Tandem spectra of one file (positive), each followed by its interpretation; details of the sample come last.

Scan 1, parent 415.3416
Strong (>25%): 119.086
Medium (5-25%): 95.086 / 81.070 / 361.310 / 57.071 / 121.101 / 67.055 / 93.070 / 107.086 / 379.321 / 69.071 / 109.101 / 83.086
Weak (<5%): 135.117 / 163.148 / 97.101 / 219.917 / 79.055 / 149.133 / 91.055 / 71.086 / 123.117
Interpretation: Ion C24H47O5+, likely [M+H]+ of C24H46O5; structure open. Confidence 0.78. It comes off at 305 s.

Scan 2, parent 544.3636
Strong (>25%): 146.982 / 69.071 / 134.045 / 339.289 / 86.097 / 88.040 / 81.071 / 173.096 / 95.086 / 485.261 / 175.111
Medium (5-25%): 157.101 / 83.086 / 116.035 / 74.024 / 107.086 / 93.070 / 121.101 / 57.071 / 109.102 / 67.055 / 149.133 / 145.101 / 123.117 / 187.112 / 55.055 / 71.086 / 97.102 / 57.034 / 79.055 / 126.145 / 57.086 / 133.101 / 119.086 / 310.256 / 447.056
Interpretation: Ion C32H50NO6+, likely [M+H]+ of C32H49NO6; structure open. Likely class: Steroids and steroid derivatives. Confidence 0.89. It comes off at 334 s.

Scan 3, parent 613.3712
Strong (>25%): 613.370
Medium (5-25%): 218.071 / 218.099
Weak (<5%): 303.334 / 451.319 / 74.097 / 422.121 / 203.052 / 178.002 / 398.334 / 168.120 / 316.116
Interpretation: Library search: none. No formula scored well. Neutral losses: C6H10O5 to 451.319. By mass alone: 74.097 C4H12N+. It comes off at 358 s.

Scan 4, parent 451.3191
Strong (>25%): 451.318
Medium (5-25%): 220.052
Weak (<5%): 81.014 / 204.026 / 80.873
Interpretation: Composition C28H44NaO3+; not identified further. This ion alone may not settle the call. It comes off at 370 s.

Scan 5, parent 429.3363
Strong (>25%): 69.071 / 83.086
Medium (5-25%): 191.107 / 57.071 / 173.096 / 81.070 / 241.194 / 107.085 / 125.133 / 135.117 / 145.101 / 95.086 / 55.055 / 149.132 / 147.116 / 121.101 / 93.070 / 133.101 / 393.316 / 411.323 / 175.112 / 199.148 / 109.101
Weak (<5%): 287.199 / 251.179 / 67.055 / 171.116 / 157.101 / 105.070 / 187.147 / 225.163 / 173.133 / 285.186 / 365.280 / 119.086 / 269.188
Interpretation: Tentatively Ergosterol peroxide, CC(C)C(C)C=CC(C)C1CCC2C1(C)CCC1C23C=CC2(CC(O)CCC12C)OO3 (C28H44O3, [M+H]+). Likely class: Steroids and steroid derivatives. Confidence 0.68. It comes off at 372 s.
Possible structures for C28H44O3 [M+H]+ (probability): Ergosterol peroxide, CC(C)C(C)C=CC(C)C1CCC2C1(C)CCC1C23C=CC2(CC(O)CCC12C)OO3 0.68; 3beta,5alpha-dihydroxyergosta-7,22-dien-6-one, CC(C)C(C)C=CC(C)C1CCC2C3=CC(=O)C4(O)CC(O)CCC4(C)C3CCC21C 0.08; CC(C)C(C)C=CC(C)C1CCC2C3C4=CC5(CC(O)CCC5(C)C3CCC12C)OO4 0.06; CC1=C(C2C=C3C(CCC4(C)C3CCC4C(C)C=CC(C)C(C)C)OO2)CC(O)CC1 0.04; something else 0.14

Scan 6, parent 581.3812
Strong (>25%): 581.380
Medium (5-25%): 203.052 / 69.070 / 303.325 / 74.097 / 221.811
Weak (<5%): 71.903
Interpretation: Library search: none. No formula scored well. By mass alone: 74.097 C4H12N+, 69.070 C5H9+. It comes off at 376 s.

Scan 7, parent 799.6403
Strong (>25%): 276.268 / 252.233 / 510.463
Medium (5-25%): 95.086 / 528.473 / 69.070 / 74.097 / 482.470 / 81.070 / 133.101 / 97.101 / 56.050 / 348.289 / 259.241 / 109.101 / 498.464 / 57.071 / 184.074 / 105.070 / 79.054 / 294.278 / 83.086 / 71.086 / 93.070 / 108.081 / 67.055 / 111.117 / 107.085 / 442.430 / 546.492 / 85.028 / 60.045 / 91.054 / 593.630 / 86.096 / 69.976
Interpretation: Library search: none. No formula scored well. By mass alone: 133.101 C10H13+, 95.086 C7H11+, 81.070 C6H9+, 74.097 C4H12N+, 69.070 C5H9+. It comes off at 396 s.

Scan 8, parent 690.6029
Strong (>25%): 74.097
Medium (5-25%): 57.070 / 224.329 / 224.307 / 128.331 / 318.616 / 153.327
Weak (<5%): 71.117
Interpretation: Composition C43H80NO5+; not identified further. A better scan would help confirm this. Confidence 0.92. It comes off at 476 s.

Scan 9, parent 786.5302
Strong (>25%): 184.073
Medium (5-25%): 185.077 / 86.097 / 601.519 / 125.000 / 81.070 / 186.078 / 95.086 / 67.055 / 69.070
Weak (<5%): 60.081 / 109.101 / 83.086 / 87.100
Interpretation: Ion C42H77NO10P+, likely [M+H]+ of C42H76NO10P; structure open. Likely class: Glycerophospholipids. A better scan would help confirm this. Confidence 0.85. It comes off at 491 s.

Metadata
Organisms in the study include: Botrytis cinerea, Bacillus subtilis
Mass spectrometer: Q Exactive HF
Method: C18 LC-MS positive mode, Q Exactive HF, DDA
Study: Botrytis-Bacillus - Interaction
